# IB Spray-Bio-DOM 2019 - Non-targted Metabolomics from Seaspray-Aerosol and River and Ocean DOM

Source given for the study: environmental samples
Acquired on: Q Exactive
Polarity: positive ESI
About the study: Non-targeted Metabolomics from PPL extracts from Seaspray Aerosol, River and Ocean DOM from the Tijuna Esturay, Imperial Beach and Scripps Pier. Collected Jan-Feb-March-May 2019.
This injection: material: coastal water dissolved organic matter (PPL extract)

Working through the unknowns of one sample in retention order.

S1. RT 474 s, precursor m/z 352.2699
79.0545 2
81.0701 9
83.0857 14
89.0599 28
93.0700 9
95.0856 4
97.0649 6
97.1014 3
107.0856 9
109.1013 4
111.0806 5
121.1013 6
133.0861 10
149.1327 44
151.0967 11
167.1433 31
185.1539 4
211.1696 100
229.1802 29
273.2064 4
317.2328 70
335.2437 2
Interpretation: C17H38NO6+; most likely C17H34O6 as [M+NH4]+. No structure assigned. Class: Fatty Acyls.
Possible structures for C17H34O6 [M+NH4]+ (probability): O=C(CCCCCCCCCCO)OCCOCCOCCO (in silico): 0.12; other: 0.88
Peak assignments: m/z 81.0701 C6H9+; m/z 83.0857 C6H11+; m/z 89.0599 C4H9O2+; m/z 93.0700 C7H9+; m/z 95.0856 C7H11+; m/z 97.0649 C6H9O+; m/z 107.0856 C8H11+; m/z 111.0806 C7H11O+; m/z 121.1013 C9H13+; m/z 149.1327 C11H17+; m/z 151.0967 C6H15O4+; m/z 167.1433 C11H19O+ (loss of C6H19NO5); m/z 185.1539 C11H21O2+ (loss of C6H17NO4); m/z 317.2328 C17H33O5+ (loss of H2O + NH3)

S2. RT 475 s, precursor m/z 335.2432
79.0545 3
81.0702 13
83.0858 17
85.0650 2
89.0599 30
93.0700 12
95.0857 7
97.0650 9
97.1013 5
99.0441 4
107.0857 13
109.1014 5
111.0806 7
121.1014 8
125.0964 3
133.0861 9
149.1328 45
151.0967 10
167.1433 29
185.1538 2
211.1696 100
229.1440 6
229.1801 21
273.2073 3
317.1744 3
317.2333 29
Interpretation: Composition C17H35O6+; not identified further. This ion alone may not settle the call.
Peak assignments: m/z 81.0702 C6H9+; m/z 83.0858 C6H11+; m/z 89.0599 C4H9O2+; m/z 93.0700 C7H9+; m/z 95.0857 C7H11+; m/z 97.0650 C6H9O+; m/z 97.1013 C7H13+; m/z 107.0857 C8H11+; m/z 109.1014 C8H13+; m/z 111.0806 C7H11O+; m/z 121.1014 C9H13+; m/z 149.1328 C11H17+ (loss of C6H18O6); m/z 151.0967 C6H15O4+ (loss of C11H20O2); m/z 167.1433 C11H19O+ (loss of C6H16O5); m/z 229.1801 C13H25O3+ (loss of C4H10O3); m/z 317.2333 C17H33O5+ (loss of H2O)

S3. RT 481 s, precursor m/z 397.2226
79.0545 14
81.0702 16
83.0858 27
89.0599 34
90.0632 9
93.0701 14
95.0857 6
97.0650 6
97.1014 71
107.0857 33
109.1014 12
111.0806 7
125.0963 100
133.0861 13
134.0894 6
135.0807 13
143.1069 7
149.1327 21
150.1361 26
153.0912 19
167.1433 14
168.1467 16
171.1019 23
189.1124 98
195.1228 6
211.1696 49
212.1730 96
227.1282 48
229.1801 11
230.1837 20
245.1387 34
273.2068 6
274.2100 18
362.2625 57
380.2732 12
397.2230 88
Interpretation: Tentative composition C21H33O7+.
Peak assignments: m/z 79.0545 C6H7+; m/z 81.0702 C6H9+; m/z 83.0858 C6H11+; m/z 89.0599 C4H9O2+; m/z 93.0701 C7H9+; m/z 95.0857 C7H11+; m/z 97.0650 C6H9O+; m/z 97.1014 C7H13+; m/z 107.0857 C8H11+; m/z 109.1014 C8H13+; m/z 111.0806 C7H11O+; m/z 125.0963 C8H13O+; m/z 135.0807 C9H11O+; m/z 143.1069 C8H15O2+; m/z 149.1327 C11H17+; m/z 153.0912 C9H13O2+; m/z 167.1433 C11H19O+; m/z 171.1019 C9H15O3+; m/z 189.1124 C9H17O4+; m/z 195.1228 C8H19O5+; m/z 211.1696 C13H23O2+ (loss of C8H10O5); m/z 227.1282 C12H19O4+ (loss of C9H14O3); m/z 229.1801 C13H25O3+ (loss of C8H8O4); m/z 245.1387 C12H21O5+ (loss of C9H12O2); m/z 273.2068 C15H29O4+ (loss of C6H4O3); m/z 397.2230 precursor

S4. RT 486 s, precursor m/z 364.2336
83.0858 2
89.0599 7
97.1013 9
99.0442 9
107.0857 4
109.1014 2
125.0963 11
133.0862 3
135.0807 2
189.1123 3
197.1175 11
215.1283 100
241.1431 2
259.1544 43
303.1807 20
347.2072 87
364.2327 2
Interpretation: Tentatively 1,4,7,10,13-pentaoxacyclodocosane-14,22-dione, O=C1CCCCCCCC(=O)OCCOCCOCCOCCO1 or a related isomer (C17H30O7, [M+NH4]+).
Possible structures for C17H30O7 [M+NH4]+ (probability): 1,4,7,10,13-pentaoxacyclodocosane-14,22-dione, O=C1CCCCCCCC(=O)OCCOCCOCCOCCO1: 0.18; other: 0.82
Peak assignments: m/z 89.0599 C4H9O2+; m/z 97.1013 C7H13+; m/z 99.0442 C5H7O2+; m/z 107.0857 C8H11+; m/z 125.0963 C8H13O+; m/z 197.1175 C11H17O3+ (loss of C6H17NO4); m/z 215.1283 C11H19O4+ (loss of C6H15NO3); m/z 259.1544 C13H23O5+ (loss of C4H11NO2); m/z 303.1807 C15H27O6+ (loss of C2H7NO); m/z 347.2072 C17H31O7+ (loss of NH3); m/z 364.2327 precursor

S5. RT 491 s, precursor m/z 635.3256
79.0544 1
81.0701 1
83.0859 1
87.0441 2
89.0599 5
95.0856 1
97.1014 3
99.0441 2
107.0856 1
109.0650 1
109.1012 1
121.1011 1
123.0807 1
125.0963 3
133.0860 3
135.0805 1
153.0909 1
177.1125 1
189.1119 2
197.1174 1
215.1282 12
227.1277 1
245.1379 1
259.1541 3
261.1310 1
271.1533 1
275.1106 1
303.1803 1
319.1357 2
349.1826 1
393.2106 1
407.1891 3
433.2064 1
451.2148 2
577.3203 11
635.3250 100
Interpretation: By mass alone: 135.0805 C9H11O+, 125.0963 C8H13O+, 123.0807 C8H11O+, 121.1011 C9H13+, 109.1012 C8H13+, 109.0650 C7H9O+, 107.0856 C8H11+, 99.0441 C5H7O2+, 97.1014 C7H13+, 95.0856 C7H11+, 89.0599 C4H9O2+, 87.0441 C4H7O2+, 83.0859 C6H11+, 81.0701 C6H9+, 79.0544 C6H7+. Possible markers: 89.0599 (polyethylene glycol unit). No confident formula. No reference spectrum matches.

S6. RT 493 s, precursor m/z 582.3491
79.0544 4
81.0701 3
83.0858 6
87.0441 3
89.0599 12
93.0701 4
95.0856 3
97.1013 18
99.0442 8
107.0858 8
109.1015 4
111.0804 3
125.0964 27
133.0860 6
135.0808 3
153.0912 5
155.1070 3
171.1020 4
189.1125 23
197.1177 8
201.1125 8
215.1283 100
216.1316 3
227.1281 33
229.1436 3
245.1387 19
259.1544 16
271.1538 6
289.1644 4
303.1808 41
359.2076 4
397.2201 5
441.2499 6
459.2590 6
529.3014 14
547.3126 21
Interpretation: Tentative composition C27H52NO12+.
Peak assignments: m/z 79.0544 C6H7+; m/z 83.0858 C6H11+; m/z 89.0599 C4H9O2+; m/z 93.0701 C7H9+; m/z 97.1013 C7H13+; m/z 99.0442 C5H7O2+; m/z 107.0858 C8H11+; m/z 109.1015 C8H13+; m/z 125.0964 C8H13O+; m/z 153.0912 C9H13O2+; m/z 189.1125 C9H17O4+; m/z 197.1177 C11H17O3+; m/z 201.1125 C10H17O4+; m/z 215.1283 C11H19O4+; m/z 227.1281 C12H19O4+; m/z 245.1387 C12H21O5+; m/z 259.1544 C13H23O5+; m/z 271.1538 C14H23O5+; m/z 289.1644 C14H25O6+; m/z 303.1808 C15H27O6+; m/z 359.2076 C18H31O7+; m/z 529.3014 C27H45O10+ (loss of 2 H2O + NH3); m/z 547.3126 C27H47O11+ (loss of H2O + NH3)

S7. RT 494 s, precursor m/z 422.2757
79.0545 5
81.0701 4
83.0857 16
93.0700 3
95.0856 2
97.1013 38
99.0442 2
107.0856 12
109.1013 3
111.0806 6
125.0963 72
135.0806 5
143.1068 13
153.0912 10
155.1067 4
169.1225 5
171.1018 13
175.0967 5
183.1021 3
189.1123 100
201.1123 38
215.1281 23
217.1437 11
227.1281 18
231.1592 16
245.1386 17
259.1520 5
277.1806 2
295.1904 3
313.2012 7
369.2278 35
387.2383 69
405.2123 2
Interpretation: Tentative composition C20H40NO8+.
Peak assignments: m/z 79.0545 C6H7+; m/z 81.0701 C6H9+; m/z 83.0857 C6H11+; m/z 97.1013 C7H13+; m/z 107.0856 C8H11+; m/z 111.0806 C7H11O+; m/z 125.0963 C8H13O+; m/z 135.0806 C9H11O+; m/z 143.1068 C8H15O2+; m/z 153.0912 C9H13O2+; m/z 155.1067 C9H15O2+; m/z 169.1225 C10H17O2+; m/z 171.1018 C9H15O3+; m/z 175.0967 C8H15O4+; m/z 189.1123 C9H17O4+; m/z 201.1123 C10H17O4+; m/z 215.1281 C11H19O4+; m/z 217.1437 C11H21O4+; m/z 227.1281 C12H19O4+ (loss of C8H21NO4); m/z 231.1592 C12H23O4+ (loss of C8H17NO4); m/z 245.1386 C12H21O5+ (loss of C8H19NO3); m/z 313.2012 C17H29O5+ (loss of C3H11NO3); m/z 369.2278 C20H33O6+ (loss of 2 H2O + NH3); m/z 387.2383 C20H35O7+ (loss of H2O + NH3)

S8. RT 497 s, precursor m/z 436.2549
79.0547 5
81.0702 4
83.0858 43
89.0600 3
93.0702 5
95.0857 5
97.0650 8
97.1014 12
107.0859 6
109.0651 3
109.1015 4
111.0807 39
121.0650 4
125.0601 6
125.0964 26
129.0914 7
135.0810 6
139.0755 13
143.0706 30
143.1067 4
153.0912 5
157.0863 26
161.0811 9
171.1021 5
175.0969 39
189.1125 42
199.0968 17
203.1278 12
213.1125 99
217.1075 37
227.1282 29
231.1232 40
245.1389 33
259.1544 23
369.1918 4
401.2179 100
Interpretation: Tentative composition C20H38NO9+.
Peak assignments: m/z 79.0547 C6H7+; m/z 83.0858 C6H11+; m/z 93.0702 C7H9+; m/z 95.0857 C7H11+; m/z 97.0650 C6H9O+; m/z 97.1014 C7H13+; m/z 107.0859 C8H11+; m/z 109.1015 C8H13+; m/z 111.0807 C7H11O+; m/z 125.0601 C7H9O2+; m/z 125.0964 C8H13O+; m/z 129.0914 C7H13O2+; m/z 135.0810 C9H11O+; m/z 139.0755 C8H11O2+; m/z 143.0706 C7H11O3+; m/z 153.0912 C9H13O2+; m/z 157.0863 C8H13O3+; m/z 161.0811 C7H13O4+; m/z 171.1021 C9H15O3+; m/z 175.0969 C8H15O4+; m/z 189.1125 C9H17O4+; m/z 199.0968 C10H15O4+; m/z 203.1278 C10H19O4+; m/z 213.1125 C11H17O4+; m/z 217.1075 C10H17O5+; m/z 227.1282 C12H19O4+; m/z 231.1232 C11H19O5+; m/z 245.1389 C12H21O5+ (loss of C8H17NO4); m/z 259.1544 C13H23O5+ (loss of C7H15NO4); m/z 369.1918 C19H29O7+ (loss of CH9NO2); m/z 401.2179 C20H33O8+ (loss of H2O + NH3)

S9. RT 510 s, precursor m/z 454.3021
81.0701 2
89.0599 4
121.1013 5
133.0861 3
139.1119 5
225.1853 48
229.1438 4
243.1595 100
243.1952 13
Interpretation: Candidate ion formulas, none certain: C21H44NO9+, score 0.81. If right, neutral C21H40O9, [M+NH4]+. If C21H44NO9+: fragments: 243.1952 C14H27O3+, 243.1595 C13H23O4+, 225.1853 C14H25O2+, 139.1119 C9H15O+, 121.1013 C9H13+. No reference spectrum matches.

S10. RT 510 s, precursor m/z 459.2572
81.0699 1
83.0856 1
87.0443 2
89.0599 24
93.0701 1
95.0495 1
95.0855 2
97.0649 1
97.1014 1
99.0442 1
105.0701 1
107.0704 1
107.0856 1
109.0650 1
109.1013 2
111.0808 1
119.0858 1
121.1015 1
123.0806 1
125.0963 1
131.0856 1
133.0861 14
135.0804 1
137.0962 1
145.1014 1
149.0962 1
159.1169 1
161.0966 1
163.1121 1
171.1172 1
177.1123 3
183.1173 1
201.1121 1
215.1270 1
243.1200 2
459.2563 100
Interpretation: By mass alone: 109.1013 C8H13+, 107.0856 C8H11+, 95.0855 C7H11+, 89.0599 C4H9O2+, 87.0443 C4H7O2+, 81.0699 C6H9+. Possible markers: 89.0599 (polyethylene glycol unit). Candidate ion formulas, none certain: C21H40NaO9+, score 0.10. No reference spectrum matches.

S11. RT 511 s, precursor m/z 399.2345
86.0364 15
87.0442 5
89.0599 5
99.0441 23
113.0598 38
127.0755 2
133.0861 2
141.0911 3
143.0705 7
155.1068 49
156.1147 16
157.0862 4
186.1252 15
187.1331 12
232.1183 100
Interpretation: By mass alone: 155.1068 C9H15O2+, 143.0705 C7H11O3+, 113.0598 C6H9O2+, 99.0441 C5H7O2+. Candidate ion formulas, none certain: C16H35N2O9+, score 0.19. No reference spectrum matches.

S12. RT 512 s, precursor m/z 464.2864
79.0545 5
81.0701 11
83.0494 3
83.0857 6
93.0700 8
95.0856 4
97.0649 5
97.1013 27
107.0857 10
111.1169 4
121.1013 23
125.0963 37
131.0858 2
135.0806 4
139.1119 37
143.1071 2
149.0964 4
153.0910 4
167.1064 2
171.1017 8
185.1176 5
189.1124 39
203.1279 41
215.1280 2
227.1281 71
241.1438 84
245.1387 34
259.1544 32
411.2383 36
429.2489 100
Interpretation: Tentative composition C22H42NO9+.
Peak assignments: m/z 79.0545 C6H7+; m/z 81.0701 C6H9+; m/z 83.0857 C6H11+; m/z 93.0700 C7H9+; m/z 97.0649 C6H9O+; m/z 97.1013 C7H13+; m/z 107.0857 C8H11+; m/z 121.1013 C9H13+; m/z 125.0963 C8H13O+; m/z 139.1119 C9H15O+; m/z 153.0910 C9H13O2+; m/z 171.1017 C9H15O3+; m/z 185.1176 C10H17O3+; m/z 189.1124 C9H17O4+; m/z 203.1279 C10H19O4+; m/z 227.1281 C12H19O4+; m/z 241.1438 C13H21O4+; m/z 245.1387 C12H21O5+; m/z 259.1544 C13H23O5+; m/z 411.2383 C22H35O7+ (loss of 2 H2O + NH3); m/z 429.2489 C22H37O8+ (loss of H2O + NH3)

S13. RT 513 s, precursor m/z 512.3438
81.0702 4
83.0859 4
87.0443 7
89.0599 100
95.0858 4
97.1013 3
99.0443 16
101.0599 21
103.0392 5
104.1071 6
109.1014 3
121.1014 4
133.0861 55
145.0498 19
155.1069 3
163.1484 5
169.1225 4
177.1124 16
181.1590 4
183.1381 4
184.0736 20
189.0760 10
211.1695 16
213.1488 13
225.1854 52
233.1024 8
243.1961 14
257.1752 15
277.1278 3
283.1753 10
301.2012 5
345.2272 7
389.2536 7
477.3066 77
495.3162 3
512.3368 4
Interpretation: Tentative composition C24H50NO10+.
Peak assignments: m/z 81.0702 C6H9+; m/z 87.0443 C4H7O2+; m/z 89.0599 C4H9O2+; m/z 99.0443 C5H7O2+; m/z 101.0599 C5H9O2+; m/z 103.0392 C4H7O3+; m/z 104.1071 C5H14NO+; m/z 145.0498 C6H9O4+; m/z 163.1484 C12H19+; m/z 169.1225 C10H17O2+; m/z 181.1590 C12H21O+; m/z 183.1381 C11H19O2+; m/z 184.0736 C9H12O4+•; m/z 189.0760 C8H13O5+; m/z 211.1695 C13H23O2+; m/z 213.1488 C12H21O3+; m/z 225.1854 C14H25O2+; m/z 233.1024 C10H17O6+; m/z 243.1961 C14H27O3+; m/z 257.1752 C14H25O4+; m/z 283.1753 C12H27O7+; m/z 477.3066 C24H45O9+ (loss of H2O + NH3)

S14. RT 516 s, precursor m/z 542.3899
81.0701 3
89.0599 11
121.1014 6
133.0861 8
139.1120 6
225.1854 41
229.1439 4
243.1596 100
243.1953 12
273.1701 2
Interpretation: C26H56NO10+; most likely C26H52O10 as [M+NH4]+. No structure assigned. Class: Fatty Acyls.
Possible structures for C26H52O10 [M+NH4]+ (probability): O=C(CCCCCCCCCCCO)OCCOCCOCCOCCOCCOCCOCCO (in silico): 0.12; other: 0.88
Peak assignments: m/z 89.0599 C4H9O2+; m/z 121.1014 C9H13+; m/z 139.1120 C9H15O+; m/z 225.1854 C14H25O2+; m/z 229.1439 C12H21O4+; m/z 243.1596 C13H23O4+; m/z 243.1953 C14H27O3+

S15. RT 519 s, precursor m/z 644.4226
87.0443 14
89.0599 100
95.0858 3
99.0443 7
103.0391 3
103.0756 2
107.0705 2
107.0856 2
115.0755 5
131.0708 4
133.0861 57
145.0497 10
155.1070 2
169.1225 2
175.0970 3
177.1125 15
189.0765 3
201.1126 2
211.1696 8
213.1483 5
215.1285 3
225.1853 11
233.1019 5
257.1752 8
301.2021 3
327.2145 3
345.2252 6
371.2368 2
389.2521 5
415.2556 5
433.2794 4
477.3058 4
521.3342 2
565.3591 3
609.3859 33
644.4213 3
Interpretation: Tentative composition C30H62NO13+.
Peak assignments: m/z 87.0443 C4H7O2+; m/z 89.0599 C4H9O2+; m/z 99.0443 C5H7O2+; m/z 115.0755 C6H11O2+; m/z 131.0708 C6H11O3+; m/z 145.0497 C6H9O4+; m/z 211.1696 C13H23O2+; m/z 213.1483 C12H21O3+; m/z 225.1853 C14H25O2+; m/z 233.1019 C10H17O6+; m/z 257.1752 C14H25O4+; m/z 415.2556 C18H39O10+; m/z 609.3859 C30H57O12+ (loss of H2O + NH3); m/z 644.4213 precursor

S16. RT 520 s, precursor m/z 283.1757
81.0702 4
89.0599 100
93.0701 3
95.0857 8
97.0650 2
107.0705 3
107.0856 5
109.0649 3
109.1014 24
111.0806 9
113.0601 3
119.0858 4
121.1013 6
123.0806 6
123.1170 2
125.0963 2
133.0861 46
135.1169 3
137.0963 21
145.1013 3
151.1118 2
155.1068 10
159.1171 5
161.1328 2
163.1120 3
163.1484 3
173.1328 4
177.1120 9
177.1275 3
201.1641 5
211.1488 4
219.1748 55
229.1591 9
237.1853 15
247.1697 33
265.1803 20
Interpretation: [M+H]+ of C12H26O7; best candidate, uncertain: Hexaethylene glycol, OCCOCCOCCOCCOCCOCCO.
Possible structures for C12H26O7 [M+H]+ (probability): Hexaethylene glycol, OCCOCCOCCOCCOCCOCCO: 0.62; other: 0.38
Peak assignments: m/z 81.0702 C6H9+; m/z 89.0599 C4H9O2+ (loss of C8H18O5); m/z 95.0857 C7H11+ (loss of C5H16O7); m/z 107.0856 C8H11+ (loss of C4H16O7); m/z 109.1014 C8H13+ (loss of C4H14O7); m/z 111.0806 C7H11O+ (loss of C5H16O6); m/z 121.1013 C9H13+ (loss of C3H14O7); m/z 123.0806 C8H11O+ (loss of C4H16O6); m/z 137.0963 C9H13O+ (loss of C3H14O6); m/z 155.1068 C9H15O2+ (loss of C3H12O5)
